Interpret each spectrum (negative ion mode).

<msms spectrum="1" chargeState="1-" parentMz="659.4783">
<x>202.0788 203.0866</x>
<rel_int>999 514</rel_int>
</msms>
Ranked ion formulas (unconfirmed): C42H63N2O4- (73% of fragment height). RT 1.3 min. Collision energy 30.

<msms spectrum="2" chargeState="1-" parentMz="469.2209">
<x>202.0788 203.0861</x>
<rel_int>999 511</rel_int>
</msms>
Ranked ion formulas (unconfirmed): C20H38O10P- (89% of fragment height). Top candidate: [M-H]- of C20H39O10P. The spectrum may be mixed. RT 1.3 min. Collision energy 30.

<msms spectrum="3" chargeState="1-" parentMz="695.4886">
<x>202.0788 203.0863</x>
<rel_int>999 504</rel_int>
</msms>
Ranked ion formulas (unconfirmed): C43H67O7- (78% of fragment height); C35H71N2O9S- (82% of fragment height). Top candidate: [M-H]- of C43H68O7. RT 1.3 min. Collision energy 30.

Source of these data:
Mass spectrometer: Thermo Orbitrap Exploris 120
Run type: pooled QC
Run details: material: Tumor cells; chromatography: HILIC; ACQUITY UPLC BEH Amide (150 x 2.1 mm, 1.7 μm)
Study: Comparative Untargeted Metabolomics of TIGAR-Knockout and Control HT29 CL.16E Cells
